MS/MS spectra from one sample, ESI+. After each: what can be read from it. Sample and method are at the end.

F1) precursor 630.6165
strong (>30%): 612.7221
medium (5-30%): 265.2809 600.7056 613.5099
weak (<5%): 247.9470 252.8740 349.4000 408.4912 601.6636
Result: Ion formula probably C42H80NO2+. This scan alone may not settle the call. Some main peaks are unassigned, so the spectrum may be mixed. RT = 24.3 min

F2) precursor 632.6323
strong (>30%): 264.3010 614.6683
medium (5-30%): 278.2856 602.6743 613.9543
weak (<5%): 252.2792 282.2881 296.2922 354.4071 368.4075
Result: The ion is C42H82NO2+. This scan alone may not settle the call. Some main peaks are unassigned, so the spectrum may be mixed. RT = 25.1 min

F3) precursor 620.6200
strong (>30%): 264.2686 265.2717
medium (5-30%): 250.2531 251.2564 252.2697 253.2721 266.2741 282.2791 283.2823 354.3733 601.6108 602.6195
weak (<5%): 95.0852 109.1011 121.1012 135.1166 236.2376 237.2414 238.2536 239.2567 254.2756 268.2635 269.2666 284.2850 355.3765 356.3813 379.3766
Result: Ion formula probably C41H80NO2+. What was isolated is the M+2 isotope of that ion. RT = 24.9 min

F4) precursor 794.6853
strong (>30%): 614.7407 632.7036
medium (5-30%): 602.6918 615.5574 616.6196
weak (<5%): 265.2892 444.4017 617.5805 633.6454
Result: Ion formula probably C48H92NO7+. This scan alone may not settle the call. Some main peaks are unassigned, so the spectrum may be mixed. RT = 24.3 min

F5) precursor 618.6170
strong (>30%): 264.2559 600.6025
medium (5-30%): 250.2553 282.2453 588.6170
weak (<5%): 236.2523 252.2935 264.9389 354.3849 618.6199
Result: The ion is C41H80NO2+. This scan alone may not settle the call. RT = 25.0 min

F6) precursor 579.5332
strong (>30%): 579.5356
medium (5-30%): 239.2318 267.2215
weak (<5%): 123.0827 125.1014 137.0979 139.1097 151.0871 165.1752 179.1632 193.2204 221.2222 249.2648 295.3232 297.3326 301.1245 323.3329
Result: The ion is C37H71O4+. This scan alone may not settle the call. RT = 24.1 min

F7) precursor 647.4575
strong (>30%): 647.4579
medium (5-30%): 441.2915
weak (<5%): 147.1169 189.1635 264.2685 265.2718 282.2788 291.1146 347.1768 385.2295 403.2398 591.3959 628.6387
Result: Likely formula C42H63O3P ([M+H]+, ion C42H64O3P+). Class: Benzene and substituted derivatives. RT = 24.8 min.
Annotated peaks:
  147.1169: C11H15+
  189.1635: C14H21+
  291.1146: C16H20O3P+
  347.1768: C20H28O3P+
  403.2398: C24H36O3P+
  591.3959: C38H56O3P+ (C4H8 lost)
  647.4579: C42H64O3P+ (precursor)
Candidates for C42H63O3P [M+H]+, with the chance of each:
  0.30 Irgafos 168, CC(C)(C)c1ccc(OP(Oc2ccc(C(C)(C)C)cc2C(C)(C)C)Oc2ccc(C(C)(C)C)cc2C(C)(C)C)c(C(C)(C)C)c1
  0.04 tris(3,5-ditert-butylphenyl) phosphite, CC(C)(C)c1cc(OP(Oc2cc(C(C)(C)C)cc(C(C)(C)C)c2)Oc2cc(C(C)(C)C)cc(C(C)(C)C)c2)cc(C(C)(C)C)c1
  0.66 other

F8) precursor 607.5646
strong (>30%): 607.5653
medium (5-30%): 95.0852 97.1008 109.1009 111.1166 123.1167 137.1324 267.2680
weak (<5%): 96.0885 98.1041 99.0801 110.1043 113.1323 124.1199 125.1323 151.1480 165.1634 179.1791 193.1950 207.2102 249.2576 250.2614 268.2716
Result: The ion is C39H75O4+. Class: Glycerolipids. RT = 24.9 min.
Annotated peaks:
  95.0852: C7H11+
  97.1008: C7H13+
  109.1009: C8H13+
  111.1166: C8H15+
  123.1167: C9H15+
  125.1323: C9H17+
  137.1324: C10H17+
  151.1480: C11H19+
  165.1634: C12H21+
  249.2576: C18H33+
  267.2680: C18H35O+
  607.5653: C39H75O4+ (precursor)

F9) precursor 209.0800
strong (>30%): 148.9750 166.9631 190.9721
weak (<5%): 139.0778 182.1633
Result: Reads as calcium adduct ion (CaC5H17N2O4+). RT = 24.1 min

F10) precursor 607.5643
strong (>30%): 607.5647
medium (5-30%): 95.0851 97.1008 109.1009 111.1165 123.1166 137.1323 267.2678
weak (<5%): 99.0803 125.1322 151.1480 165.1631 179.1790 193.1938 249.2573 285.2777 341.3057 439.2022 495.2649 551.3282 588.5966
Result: The ion is C39H75O4+. Class: Glycerolipids. RT = 25.1 min.
Annotated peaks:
  95.0851: C7H11+
  97.1008: C7H13+
  109.1009: C8H13+
  111.1165: C8H15+
  123.1166: C9H15+
  125.1322: C9H17+
  137.1323: C10H17+
  151.1480: C11H19+
  165.1631: C12H21+
  249.2573: C18H33+
  267.2678: C18H35O+
  607.5647: C39H75O4+ (precursor)

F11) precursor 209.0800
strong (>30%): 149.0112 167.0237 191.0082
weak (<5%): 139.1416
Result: The ion is C11H13O4+. This scan alone may not settle the call. Some main peaks are unassigned, so the spectrum may be mixed. RT = 25.1 min

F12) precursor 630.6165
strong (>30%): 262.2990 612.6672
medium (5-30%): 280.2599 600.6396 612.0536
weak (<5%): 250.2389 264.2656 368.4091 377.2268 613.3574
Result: Ion formula probably C42H80NO2+. Some main peaks are unassigned, so the spectrum may be mixed. RT = 24.6 min

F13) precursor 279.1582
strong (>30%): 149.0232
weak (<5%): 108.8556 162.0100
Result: Likely formula C16H22O4 ([M+H]+, ion C16H23O4+). Class: Benzene and substituted derivatives. RT = 25.1 min.
Annotated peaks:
  149.0232: C8H5O3+
Candidates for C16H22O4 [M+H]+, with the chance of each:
  0.27 Dibutyl phthalate, CCCCOC(=O)c1ccccc1C(=O)OCCCC
  0.07 Diisobutyl phthalate, CC(C)COC(=O)c1ccccc1C(=O)OCC(C)C
  0.06 Octyl hydrogen phthalate, CCCCCCCCOC(=O)c1ccccc1C(=O)O
  0.60 other

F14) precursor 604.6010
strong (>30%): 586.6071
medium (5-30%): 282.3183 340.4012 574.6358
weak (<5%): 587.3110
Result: Ion formula probably C40H78NO2+. This scan alone may not settle the call. Some main peaks are unassigned, so the spectrum may be mixed. RT = 24.4 min

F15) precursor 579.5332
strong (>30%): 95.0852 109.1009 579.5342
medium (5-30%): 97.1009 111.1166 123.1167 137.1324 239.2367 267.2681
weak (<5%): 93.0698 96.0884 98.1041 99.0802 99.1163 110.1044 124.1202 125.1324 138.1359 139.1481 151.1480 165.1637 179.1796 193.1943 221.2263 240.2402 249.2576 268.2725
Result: Ion formula probably C37H71O4+. RT = 24.1 min.
Annotated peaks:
  95.0852: C7H11+
  97.1009: C7H13+
  109.1009: C8H13+
  111.1166: C8H15+
  123.1167: C9H15+
  125.1324: C9H17+
  137.1324: C10H17+
  151.1480: C11H19+
  165.1637: C12H21+
  221.2263: C16H29+
  239.2367: C16H31O+
  249.2576: C18H33+
  267.2681: C18H35O+
  579.5342: C37H71O4+ (precursor)

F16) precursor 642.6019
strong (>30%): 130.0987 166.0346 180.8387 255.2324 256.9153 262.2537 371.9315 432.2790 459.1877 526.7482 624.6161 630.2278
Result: Ion formula probably C39H80NO5+. RT = 25.0 min

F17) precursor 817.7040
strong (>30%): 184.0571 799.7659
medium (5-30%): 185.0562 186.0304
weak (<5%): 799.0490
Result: Ion formula probably C47H96N2O6P+. What was isolated is the M+2 isotope of that ion. RT = 24.2 min

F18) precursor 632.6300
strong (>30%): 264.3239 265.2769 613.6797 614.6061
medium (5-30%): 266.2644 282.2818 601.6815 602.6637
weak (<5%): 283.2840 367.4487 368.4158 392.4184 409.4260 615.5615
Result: Reads as inorganic or metal-containing ion. RT = 24.4 min

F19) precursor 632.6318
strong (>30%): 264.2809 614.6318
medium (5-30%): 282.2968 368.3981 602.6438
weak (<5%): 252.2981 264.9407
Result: Ion formula probably C42H82NO2+. This scan alone may not settle the call. Some main peaks are unassigned, so the spectrum may be mixed. RT = 25.2 min

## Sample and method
Organism or sample type: Homo sapiens
MS platform: LTQ Velos ETD
Study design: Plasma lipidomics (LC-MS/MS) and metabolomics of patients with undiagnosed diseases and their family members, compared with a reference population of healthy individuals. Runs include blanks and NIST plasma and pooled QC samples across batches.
Method: LC-MS/MS lipidomics, positive mode
Material: blood plasma
Clinical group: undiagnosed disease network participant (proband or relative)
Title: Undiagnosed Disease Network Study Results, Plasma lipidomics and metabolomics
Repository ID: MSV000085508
